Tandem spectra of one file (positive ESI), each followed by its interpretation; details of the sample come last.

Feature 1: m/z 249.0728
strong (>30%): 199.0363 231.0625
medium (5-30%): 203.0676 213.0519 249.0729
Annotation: Mass differences fit H2O to 231.0625, 2 H2O to 213.0519. Fragment formulas: 231.0625 C11H12NaO4+, 203.0676 C10H12NaO3+. [M+Na]+ of C11H14O5; best candidate, uncertain: Genipin, COC(=O)C1=COC(O)C2C(CO)=CCC12. Class: Prenol lipids. Retention 200 s.
Structure candidates for C11H14O5 [M+Na]+, most likely first: Genipin, COC(=O)C1=COC(O)C2C(CO)=CCC12, p=58%; COC(=O)C1=C2CCC(C)=C2C(O)OC1O, p=7%; none of these, p=35%

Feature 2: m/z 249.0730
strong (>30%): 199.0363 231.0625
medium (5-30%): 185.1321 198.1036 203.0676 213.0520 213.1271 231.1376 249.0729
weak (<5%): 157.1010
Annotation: Mass differences fit H2O to 231.0625, 2 H2O to 213.0520. Ion formula probably C11H14NaO5+. This ion alone may not settle the call. Retention 207 s.

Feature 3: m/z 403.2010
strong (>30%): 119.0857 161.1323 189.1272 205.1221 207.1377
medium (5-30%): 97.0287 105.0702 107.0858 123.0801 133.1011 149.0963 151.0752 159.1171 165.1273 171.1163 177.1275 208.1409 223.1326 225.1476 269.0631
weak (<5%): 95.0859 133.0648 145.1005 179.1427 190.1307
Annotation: Small ions: 165.1273 C11H17O+, 161.1323 C12H17+, 149.0963 C10H13O+, 123.0801 C8H11O+, 119.0857 C9H11+, 107.0858 C8H11+, 105.0702 C8H9+, 97.0287 C5H5O2+. Retention 193 s.

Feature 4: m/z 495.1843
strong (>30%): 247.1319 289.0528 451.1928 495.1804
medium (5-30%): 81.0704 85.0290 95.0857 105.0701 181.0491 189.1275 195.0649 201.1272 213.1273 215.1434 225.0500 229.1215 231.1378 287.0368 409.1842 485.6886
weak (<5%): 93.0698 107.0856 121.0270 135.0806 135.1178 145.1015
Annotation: Mass differences fit C3H2O3 to 409.1842. Small ions: 145.1015 C11H13+, 135.0806 C9H11O+, 107.0856 C8H11+, 105.0701 C8H9+, 95.0857 C7H11+, 93.0698 C7H9+, 85.0290 C4H5O2+, 81.0704 C6H9+. Retention 212 s.

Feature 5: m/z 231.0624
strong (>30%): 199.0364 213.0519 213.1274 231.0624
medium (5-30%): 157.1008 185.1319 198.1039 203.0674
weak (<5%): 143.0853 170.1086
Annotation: Mass differences fit H2O to 213.0519, CO to 203.0674, CH4O to 199.0364. Ion C11H12NaO4+, likely [M+Na]+ of C11H12O4; structure open. This scan alone may not settle the call. Retention 196 s.

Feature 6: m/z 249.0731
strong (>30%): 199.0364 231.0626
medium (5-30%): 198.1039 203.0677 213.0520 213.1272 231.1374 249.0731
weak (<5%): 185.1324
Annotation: Mass differences fit H2O to 231.0626, 2 H2O to 213.0520, CH2O2 to 203.0677. Fragments: 231.0626 C11H12NaO4+, 203.0677 C10H12NaO3+. [M+Na]+ of C11H14O5; best candidate, uncertain: Genipin, COC(=O)C1=COC(O)C2C(CO)=CCC12. Class: Prenol lipids. Retention 195 s.
Structure candidates for C11H14O5 [M+Na]+, most likely first: Genipin, COC(=O)C1=COC(O)C2C(CO)=CCC12, p=58%; COC(=O)C1=C2CCC(C)=C2C(O)OC1O, p=7%; none of these, p=35%

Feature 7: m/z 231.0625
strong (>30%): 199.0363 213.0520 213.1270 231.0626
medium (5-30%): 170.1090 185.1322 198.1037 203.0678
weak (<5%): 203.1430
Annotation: Mass differences fit H2O to 213.0520, CO to 203.0678, CH4O to 199.0363. Ion C11H12NaO4+, likely [M+Na]+ of C11H12O4; structure open. This scan alone may not settle the call. Retention 202 s.

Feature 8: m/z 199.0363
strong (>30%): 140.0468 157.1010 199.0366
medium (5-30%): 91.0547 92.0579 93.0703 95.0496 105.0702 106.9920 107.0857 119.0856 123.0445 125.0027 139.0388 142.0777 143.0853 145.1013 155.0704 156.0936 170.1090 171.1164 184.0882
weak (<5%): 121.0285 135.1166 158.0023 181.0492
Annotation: Ion formula probably C10H8NaO3+. Possibly formed in the source. Retention 197 s.

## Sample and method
Source: Stachytarpheta cayennensis
Mass spectrometer: Q Exactive
This injection: material: plant; latitude and longitude as deposited: 21.62 N, 158.01 W; method: C18 reverse phase, positive mode, Q Exactive; extract: methanol-water (4:1)
Study: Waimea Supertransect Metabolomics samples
